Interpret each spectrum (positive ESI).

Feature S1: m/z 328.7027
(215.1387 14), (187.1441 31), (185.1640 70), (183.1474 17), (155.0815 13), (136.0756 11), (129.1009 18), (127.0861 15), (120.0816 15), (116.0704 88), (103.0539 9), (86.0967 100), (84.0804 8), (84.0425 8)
Fragments with one fitting formula: 116.0704 C5H10NO2+, 103.0539 C8H7+, 86.0967 C5H12N+, 84.0804 C5H10N+. Possible markers: 86.0967 (leucine or isoleucine immonium). Formula: undetermined. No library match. Eluted at 218 s.

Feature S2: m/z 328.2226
(213.1615 9), (187.1437 8) "C9H19N2O2+", (185.1645 68) "C10H21N2O+", (183.1486 6) "C10H19N2O+", (164.0914 7) "C6H14NO4+", (155.0821 6) "C7H11N2O2+", (129.1010 21), (120.0806 13) "C8H10N+", (116.0703 81) "C5H10NO2+", (110.0690 7), (87.0983 7), (86.0966 100) "C5H12N+", (84.0811 11) "C5H10N+", (84.0447 7) "C4H6NO+"
[M+H]+ of C16H29N3O4; a weak lead is Leu-Val-Pro, CC(C)CC(N)C(=O)NC(C(=O)N1CCCC1C(=O)O)C(C)C or something close to it. Eluted at 220 s.
Structure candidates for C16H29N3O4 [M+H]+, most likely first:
  Ile-Val-Pro, CCC(C)C(N)C(=O)NC(C(=O)N1CCCC1C(=O)O)C(C)C (10%)
  Val-Ile-Pro, CCC(C)C(NC(=O)C(N)C(C)C)C(=O)N1CCCC1C(=O)O (8%)
  Leu-Val-Pro, CC(C)CC(N)C(=O)NC(C(=O)N1CCCC1C(=O)O)C(C)C (6%)
  Val-Leu-Pro, CC(C)CC(NC(=O)C(N)C(C)C)C(=O)N1CCCC1C(=O)O (4%)
  other (72%)

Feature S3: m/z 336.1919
(225.1149 3), (219.1483 5) "C13H19N2O+", (199.0708 3), (187.1068 9) "C8H15N2O3+", (157.1332 4), (132.0807 3), (129.1026 10) "C6H13N2O+", (121.0838 7), (120.0805 100) "C8H10N+", (116.0701 11) "C5H10NO2+", (103.0545 4), (86.0970 7) "C5H12N+", (84.0825 5), (84.0440 4)
[M+H]+ of C17H25N3O4; a weak lead is Phe-Ile-Gly, CCC(C)C(NC(=O)C(N)Cc1ccccc1)C(=O)NCC(=O)O or something close to it. Eluted at 220 s.
Structure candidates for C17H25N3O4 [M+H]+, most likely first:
  Phe-Leu-Gly, CC(C)CC(NC(=O)C(N)Cc1ccccc1)C(=O)NCC(=O)O (11%)
  Phe-Ile-Gly, CCC(C)C(NC(=O)C(N)Cc1ccccc1)C(=O)NCC(=O)O (10%)
  other (79%)

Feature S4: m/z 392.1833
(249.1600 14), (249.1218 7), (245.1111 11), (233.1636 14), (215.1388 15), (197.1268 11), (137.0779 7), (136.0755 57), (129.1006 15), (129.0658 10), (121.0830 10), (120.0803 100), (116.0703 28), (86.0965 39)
Fragments with one fitting formula: 136.0755 C8H10NO+, 129.0658 C5H9N2O2+, 120.0803 C8H10N+, 116.0703 C5H10NO2+, 86.0965 C5H12N+. Possible markers: 136.0755 (tyrosine immonium), 120.0803 (phenylalanine immonium), 86.0965 (leucine or isoleucine immonium). Formula: undetermined. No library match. Eluted at 222 s.

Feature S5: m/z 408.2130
(296.1319 3), (295.1274 16), (261.1550 2), (234.1654 3), (233.1641 21) "C14H21N2O+", (201.1216 2), (148.0603 13) "C5H10NO4+", (136.0748 2), (130.0498 4) "C5H8NO3+", (129.1012 2), (121.0836 9), (120.0805 100) "C8H10N+", (102.0550 2), (86.0966 27) "C5H12N+"
C20H30N3O6+; most likely C20H29N3O6 as [M+H]+. No structure assigned. Eluted at 225 s.
Structure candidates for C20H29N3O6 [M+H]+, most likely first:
  Leu-Phe-Glu, CC(C)CC(N)C(=O)NC(Cc1ccccc1)C(=O)NC(CCC(=O)O)C(=O)O (28%)
  Ile-Phe-Glu, CCC(C)C(N)C(=O)NC(Cc1ccccc1)C(=O)NC(CCC(=O)O)C(=O)O (17%)
  other (55%)

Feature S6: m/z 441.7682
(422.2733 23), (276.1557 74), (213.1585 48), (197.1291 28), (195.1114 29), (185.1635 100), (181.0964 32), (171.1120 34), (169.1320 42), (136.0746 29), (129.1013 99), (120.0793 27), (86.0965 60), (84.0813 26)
Fragments with one fitting formula: 86.0965 C5H12N+, 84.0813 C5H10N+. Possible markers: 86.0965 (leucine or isoleucine immonium), 84.0813 (lysine or pipecolate immonium). Formula: undetermined. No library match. Eluted at 226 s.

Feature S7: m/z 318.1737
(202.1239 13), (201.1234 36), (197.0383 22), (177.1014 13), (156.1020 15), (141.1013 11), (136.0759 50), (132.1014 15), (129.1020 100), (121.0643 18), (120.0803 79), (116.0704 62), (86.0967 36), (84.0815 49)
Fragments with one fitting formula: 156.1020 C8H14NO2+, 129.1020 C6H13N2O+, 120.0803 C8H10N+, 116.0704 C5H10NO2+, 86.0967 C5H12N+. Possible markers: 120.0803 (phenylalanine immonium), 86.0967 (leucine or isoleucine immonium). Formula: undetermined. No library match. Eluted at 227 s.

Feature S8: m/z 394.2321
(279.1333 11) "C14H19N2O4+", (249.1222 10) "C13H17N2O3+", (233.1646 20) "C14H21N2O+", (231.1121 10) "C13H15N2O2+", (186.0898 7), (185.1645 44) "C10H21N2O+", (182.0803 8) "C9H12NO3+", (159.0916 12) "C10H11N2+", (136.0754 40) "C8H10NO+", (129.1012 14) "C6H13N2O+", (121.0837 16), (120.0803 100) "C8H10N+", (116.0702 14) "C5H10NO2+", (86.0964 61) "C5H12N+"
[M+H]+ of C20H31N3O5; a weak lead is Leu-Val-Tyr, CC(C)CC(N)C(=O)NC(C(=O)NC(Cc1ccc(O)cc1)C(=O)O)C(C)C or something close to it. Eluted at 228 s.

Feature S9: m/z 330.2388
(233.1472 8), (231.1702 11) "C11H23N2O3+", (229.1542 21) "C11H21N2O3+", (215.1382 37) "C10H19N2O3+", (187.1438 9) "C9H19N2O2+", (185.1639 49) "C10H21N2O+", (173.1287 12) "C8H17N2O2+", (169.1332 9) "C9H17N2O+", (132.1011 15) "C6H14NO2+", (129.1016 8) "C6H13N2O+", (128.1060 14) "C7H14NO+", (120.0799 11) "C8H10N+", (116.0706 8) "C5H10NO2+", (86.0968 100) "C5H12N+"
C16H32N3O4+; most likely C16H31N3O4 as [M+H]+. No structure assigned. Eluted at 229 s.
Structure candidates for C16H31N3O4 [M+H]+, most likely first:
  Leu-Val-Val, CC(C)CC(N)C(=O)NC(C(=O)NC(C(=O)O)C(C)C)C(C)C (10%)
  Ile-Val-Val, CCC(C)C(N)C(=O)NC(C(=O)NC(C(=O)O)C(C)C)C(C)C (9%)
  Val-Leu-Val, CC(C)CC(NC(=O)C(N)C(C)C)C(=O)NC(C(=O)O)C(C)C (6%)
  Val-Ile-Val, CCC(C)C(NC(=O)C(N)C(C)C)C(=O)NC(C(=O)O)C(C)C (5%)
  other (70%)

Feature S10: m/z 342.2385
(226.1546 5) "C11H20N3O2+", (217.0809 6), (199.1808 41) "C11H23N2O+", (187.1047 6), (142.0840 5), (141.1008 8), (130.0887 8), (129.1026 26) "C6H13N2O+", (120.0801 19) "C8H10N+", (116.0700 51) "C5H10NO2+", (110.0703 15) "C5H8N3+", (87.0992 6), (86.0965 100) "C5H12N+", (84.0802 13) "C5H10N+"
[M+H]+ of C17H31N3O4; a weak lead is Ile-Ile-Pro, CCC(C)C(N)C(=O)NC(C(=O)N1CCCC1C(=O)O)C(C)CC or something close to it. Eluted at 230 s.
Structure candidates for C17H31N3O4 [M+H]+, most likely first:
  Ile-Ile-Pro, CCC(C)C(N)C(=O)NC(C(=O)N1CCCC1C(=O)O)C(C)CC (23%)
  Ile-Leu-Pro, CCC(C)C(N)C(=O)NC(CC(C)C)C(=O)N1CCCC1C(=O)O (8%)
  Leu-Ile-Pro, CCC(C)C(NC(=O)C(N)CC(C)C)C(=O)N1CCCC1C(=O)O (5%)
  Leu-Leu-Pro, CC(C)CC(N)C(=O)NC(CC(C)C)C(=O)N1CCCC1C(=O)O (5%)
  other (59%)

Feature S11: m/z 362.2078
(243.1314 4), (219.1482 24) "C13H19N2O+", (215.1384 3), (201.1235 6) "C9H17N2O3+", (197.1258 4), (185.1631 5), (172.1145 3), (136.0764 5) "C8H10NO+", (129.1010 4), (121.0828 7), (120.0804 100) "C8H10N+", (116.0705 29) "C5H10NO2+", (102.0550 4), (86.0969 15) "C5H12N+"
[M+H]+ of C19H27N3O4; a weak lead is Phe-Val-Pro, CC(C)C(NC(=O)C(N)Cc1ccccc1)C(=O)N1CCCC1C(=O)O or something close to it. Eluted at 231 s.
Structure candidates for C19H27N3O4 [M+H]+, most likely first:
  Phe-Val-Pro, CC(C)C(NC(=O)C(N)Cc1ccccc1)C(=O)N1CCCC1C(=O)O (9%)
  Val-Phe-Pro, CC(C)C(N)C(=O)NC(Cc1ccccc1)C(=O)N1CCCC1C(=O)O (7%)
  other (84%)

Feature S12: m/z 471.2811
(245.1127 15) "C10H17N2O5+", (243.1382 12) "C16H19O2+", (228.1030 22), (227.1750 46) "C12H23N2O2+", (227.1018 96) "C10H15N2O4+", (201.1240 16) "C9H17N2O3+", (200.1827 16), (199.1793 100), (187.1429 13), (187.1078 46) "C8H15N2O3+", (185.1656 12) "C10H21N2O+", (129.1029 13) "C6H13N2O+", (116.0708 55) "C5H10NO2+", (86.0966 79) "C5H12N+"
C22H39N4O7+; most likely C22H38N4O7 as [M+H]+. No structure assigned. Eluted at 232 s.

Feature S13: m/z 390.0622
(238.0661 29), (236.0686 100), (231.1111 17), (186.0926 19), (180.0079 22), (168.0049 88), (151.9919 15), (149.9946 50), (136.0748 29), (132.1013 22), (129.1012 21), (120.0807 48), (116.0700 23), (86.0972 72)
Fragments with one fitting formula: 120.0807 C8H10N+, 116.0700 C5H10NO2+. Possible markers: 120.0807 (phenylalanine immonium). Formula: undetermined. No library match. Eluted at 232 s.

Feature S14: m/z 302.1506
(170.0591 16) "C11H8NO+", (160.0941 14), (159.0914 100) "C10H11N2+", (144.0801 11) "C10H10N+", (143.1189 13), (142.0641 8) "C10H8N+", (132.0806 35) "C9H10N+", (130.0642 10) "C9H8N+", (129.1019 6) "C6H13N2O+", (125.0717 6) "C6H9N2O+", (120.0799 6) "C8H10N+", (116.0706 8) "C5H10NO2+", (114.0552 7) "C5H8NO2+", (86.0968 14) "C5H12N+"
Likely trp-pro, NC(Cc1c[nH]c2ccccc12)C(=O)N1CCCC1C(=O)O or a close isomer (C16H19N3O3, [M+H]+). Eluted at 236 s.
Structure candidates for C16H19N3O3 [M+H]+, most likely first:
  trp-pro, NC(Cc1c[nH]c2ccccc12)C(=O)N1CCCC1C(=O)O (83%)
  other (17%)

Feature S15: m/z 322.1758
(177.1018 6) "C10H13N2O+", (166.0852 10) "C9H12NO2+", (159.0903 4), (141.1045 4), (136.0739 5), (130.1047 8), (130.0668 4), (129.1026 60) "C6H13N2O+", (121.0854 5), (120.0807 100) "C8H10N+", (116.0706 11) "C5H10NO2+", (110.0721 4), (86.0962 3), (84.0826 7)
C16H24N3O4+; most likely C16H23N3O4 as [M+H]+. No structure assigned. Eluted at 237 s.

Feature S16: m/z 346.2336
(188.1470 11), (187.1439 100) "C9H19N2O2+", (169.1335 4), (143.1188 11), (142.1227 17) "C8H16NO+", (129.1030 5) "C6H13N2O+", (126.1256 3), (126.0893 3), (124.1119 2), (120.0812 8) "C8H10N+", (101.0709 8) "C4H9N2O+", (87.0995 3), (86.0970 28) "C5H12N+", (84.0808 4)
[M+H]+ of C16H31N3O5; a weak lead is Thr-Leu-Ile, CCC(C)C(NC(=O)C(CC(C)C)NC(=O)C(N)C(C)O)C(=O)O or something close to it. Class: Polypeptides. Eluted at 238 s.
Structure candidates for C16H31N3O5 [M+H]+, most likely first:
  Thr-Ile-Leu, CCC(C)C(NC(=O)C(N)C(C)O)C(=O)NC(CC(C)C)C(=O)O (10%)
  Thr-Ile-Ile, CCC(C)C(NC(=O)C(NC(=O)C(N)C(C)O)C(C)CC)C(=O)O (8%)
  Thr-Leu-Ile, CCC(C)C(NC(=O)C(CC(C)C)NC(=O)C(N)C(C)O)C(=O)O (5%)
  Thr-Leu-Leu, CC(C)CC(NC(=O)C(CC(C)C)NC(=O)C(N)C(C)O)C(=O)O (4%)
  other (73%)

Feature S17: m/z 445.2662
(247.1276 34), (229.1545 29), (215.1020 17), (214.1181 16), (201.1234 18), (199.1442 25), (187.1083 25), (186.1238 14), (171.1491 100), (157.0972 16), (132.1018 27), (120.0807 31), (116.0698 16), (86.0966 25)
Fragments with one fitting formula: 171.1491 C9H19N2O+, 157.0972 C7H13N2O2+, 132.1018 C6H14NO2+, 120.0807 C8H10N+, 86.0966 C5H12N+. Possible markers: 120.0807 (phenylalanine immonium), 86.0966 (leucine or isoleucine immonium). Formula: undetermined. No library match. Eluted at 238 s.

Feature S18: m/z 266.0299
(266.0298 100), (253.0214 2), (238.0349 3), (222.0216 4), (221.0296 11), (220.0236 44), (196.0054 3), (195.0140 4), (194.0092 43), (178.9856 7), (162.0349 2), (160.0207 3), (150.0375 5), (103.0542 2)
C12H12NO2S2+; most likely C12H11NO2S2 as [M+H]+. No structure assigned. Eluted at 239 s.

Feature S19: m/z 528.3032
(528.3021 18) "precursor", (415.2182 22) "C18H31N4O7+", (286.1750 53) "C13H24N3O4+", (243.1338 25) "C11H19N2O4+", (230.1601 18), (229.1539 100) "C11H21N2O3+", (228.1346 23) "C10H18N3O3+", (215.1385 28) "C10H19N2O3+", (201.0855 28) "C6H11N5O3+•", (183.1501 19), (155.0816 70) "C7H11N2O2+", (129.1012 16), (127.0867 31) "C6H11N2O+", (86.0969 34) "C5H12N+"
Tentative composition C24H42N5O8+. Eluted at 241 s.

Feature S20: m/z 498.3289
(273.1624 17), (272.1591 100), (254.1483 15), (227.1768 22), (215.1385 89) "C10H19N2O3+", (201.1224 18) "C9H17N2O3+", (199.1799 45) "C11H23N2O+", (197.1287 52) "C10H17N2O2+", (183.1465 14), (169.1329 35) "C9H17N2O+", (155.0804 68), (127.0856 51) "C6H11N2O+", (120.0805 37) "C8H10N+", (86.0971 35) "C5H12N+"
C24H44N5O6+; most likely C24H43N5O6 as [M+H]+. No structure assigned. Class: Polypeptides. Eluted at 244 s.

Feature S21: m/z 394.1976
(247.1246 5), (235.1101 6), (217.0965 7) "C12H13N2O2+", (201.1232 25) "C9H17N2O3+", (200.1406 6), (191.1163 4), (183.1120 7) "C9H15N2O2+", (166.0856 3), (156.1024 3), (141.1014 5) "C7H13N2O+", (132.1008 4), (121.0840 16), (120.0808 100) "C8H10N+", (86.0966 10) "C5H12N+"
C19H28N3O6+; most likely C19H27N3O6 as [M+H]+. No structure assigned. Class: Polypeptides. Eluted at 253 s.
Structure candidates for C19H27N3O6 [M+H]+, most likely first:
  Phe-Asp-Ile, CCC(C)C(NC(=O)C(CC(=O)O)NC(=O)C(N)Cc1ccccc1)C(=O)O (19%)
  Phe-Asp-Leu, CC(C)CC(NC(=O)C(CC(=O)O)NC(=O)C(N)Cc1ccccc1)C(=O)O (13%)
  other (68%)

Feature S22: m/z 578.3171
(356.2142 17) "C12H30N5O7+", (336.1920 8) "C17H26N3O4+", (261.1596 15) "C15H21N2O2+", (244.1355 12), (243.1348 76) "C11H19N2O4+", (233.1656 18) "C14H21N2O+", (225.1231 12) "C11H17N2O3+", (223.1088 33), (216.1415 11), (215.1384 100) "C10H19N2O3+", (197.1297 13), (185.0924 9) "C8H13N2O3+", (120.0812 26) "C8H10N+", (86.0969 21) "C5H12N+"
Tentative composition C28H44N5O8+. Eluted at 259 s.
Structure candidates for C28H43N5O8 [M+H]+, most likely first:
  CCC(C)C(N)C(=O)NC(CCC(=O)O)C(=O)NC(Cc1ccccc1)C(=O)NC(CC(C)C)C(=O)NCC(=O)O (9%)
  CCC(C)C(NC(=O)CNC(=O)C(Cc1ccccc1)NC(=O)C(CCC(=O)O)NC(=O)C(N)CC(C)C)C(=O)O (in silico) (3%)
  other (88%)

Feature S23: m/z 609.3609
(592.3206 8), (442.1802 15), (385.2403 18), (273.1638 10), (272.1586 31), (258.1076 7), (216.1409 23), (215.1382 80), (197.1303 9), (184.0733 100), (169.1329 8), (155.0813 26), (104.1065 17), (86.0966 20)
Fragments with one fitting formula: 155.0813 C7H11N2O2+, 104.1065 C5H14NO+, 86.0966 C5H12N+. Possible markers: 104.1065 (choline). Formula: undetermined. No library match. Eluted at 276 s.

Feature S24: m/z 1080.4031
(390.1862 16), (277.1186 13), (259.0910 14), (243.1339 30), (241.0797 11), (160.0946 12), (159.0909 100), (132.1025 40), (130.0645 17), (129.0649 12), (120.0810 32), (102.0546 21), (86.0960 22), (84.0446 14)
Fragments with one fitting formula: 159.0909 C10H11N2+, 132.1025 C6H14NO2+, 130.0645 C9H8N+, 120.0810 C8H10N+, 102.0546 C4H8NO2+, 86.0960 C5H12N+, 84.0446 C4H6NO+. Possible markers: 159.0909 (tryptophan immonium), 130.0645 (indole methylene), 120.0810 (phenylalanine immonium). Formula: undetermined. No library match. Eluted at 279 s.

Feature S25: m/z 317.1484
(257.1277 11) "C15H17N2O2+", (229.1348 6), (195.0841 10), (194.0805 67) "C10H12NO3+", (176.0701 19) "C10H10NO2+", (166.0861 52) "C9H12NO2+", (149.0803 10), (148.0750 100) "C9H10NO+", (136.0758 12) "C8H10NO+", (135.0649 11), (134.0586 21), (132.0812 6) "C9H10N+", (120.0801 6) "C8H10N+", (93.0697 6) "C7H9+"
C17H21N2O4+; most likely C17H20N2O4 as [M+H]+. No structure assigned. Eluted at 281 s.
Structure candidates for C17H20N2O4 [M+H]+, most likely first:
  Cc1c(C=O)[nH]c(Cc2[nH]c(C=O)c(C)c2CCC(=O)O)c1C (in silico) (13%)
  Cc1c(C=O)[nH]c(Cc2[nH]c(C=O)c(CCC(=O)O)c2C)c1C (in silico) (3%)
  other (84%)

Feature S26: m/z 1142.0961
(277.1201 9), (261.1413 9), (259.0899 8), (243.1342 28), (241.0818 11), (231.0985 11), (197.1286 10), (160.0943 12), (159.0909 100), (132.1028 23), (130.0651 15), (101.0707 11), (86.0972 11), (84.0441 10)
Fragments with one fitting formula: 130.0651 C9H8N+, 101.0707 C4H9N2O+, 84.0441 C4H6NO+. Formula: undetermined. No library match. Eluted at 285 s.

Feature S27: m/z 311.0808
(311.0811 14) "precursor", (245.1039 9) "C12H13N4O2+", (230.0795 4), (218.0233 8) "C6H8N3O4S+ (piece *S(=O)(=O)Nc1cc(OC)nc(OC)n1)", (173.0573 7), (157.0793 7), (156.0764 100) "C6H10N3O2+ (piece *Nc1cc(OC)nc(OC)n1)", (156.0109 34) "C6H6NO2S+ (piece *S(=O)(=O)c1ccc(N)cc1)", (155.0686 8), (154.0602 9) "C6H8N3O2+ (piece *Nc1cc(OC)nc(OC)n1)", (141.0529 5), (127.0497 6) "C5H7N2O2+", (108.0445 38) "C6H6NO+", (92.0497 14) "C6H6N+ (piece *c1ccc(N)cc1)"
Likely Sulfadimethoxine, COc1cc(NS(=O)(=O)c2ccc(N)cc2)nc(OC)n1 (C12H14N4O4S, [M+H]+). Class: Benzene and substituted derivatives. Eluted at 293 s.
Structure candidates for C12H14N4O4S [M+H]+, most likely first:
  Sulfadimethoxine, COc1cc(NS(=O)(=O)c2ccc(N)cc2)nc(OC)n1 (79%)
  sulphamoprine, COc1cc(OC)nc(NS(=O)(=O)c2ccc(N)cc2)n1 (9%)
  Sulfadoxine, COc1ncnc(NS(=O)(=O)c2ccc(N)cc2)c1OC (5%)
  other (7%)

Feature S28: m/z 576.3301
(558.3232 2), (542.3251 2), (541.3126 7), (540.3113 17), (523.3023 2), (522.2995 3), (409.1856 2), (408.1775 13) "C17H31NO8P+", (185.0759 5), (184.0730 100) "C5H15NO4P+", (124.9994 3), (105.1096 2), (104.1071 29) "C5H14NO+", (86.0966 3)
C28H51NO9P+; most likely C28H50NO9P as [M+H]+. No structure assigned. Class: Glycerophospholipids. Eluted at 308 s.

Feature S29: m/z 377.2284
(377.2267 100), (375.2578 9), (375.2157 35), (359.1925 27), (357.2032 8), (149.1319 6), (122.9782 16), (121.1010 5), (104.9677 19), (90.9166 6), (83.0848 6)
Fragments with one fitting formula: 149.1319 C11H17+, 121.1010 C9H13+, 83.0848 C6H11+. Formula: undetermined. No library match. Eluted at 333 s.

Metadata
The study covers: Ulva, Gracilaria, Asparagopsis, Halymenia
Acquired on: maXis
Preparation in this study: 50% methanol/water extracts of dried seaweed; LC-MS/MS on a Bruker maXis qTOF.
Run details: extract: 50% methanol/water; material: seaweed thallus
Dataset: Macroalgae samples from Kona, HI
MassIVE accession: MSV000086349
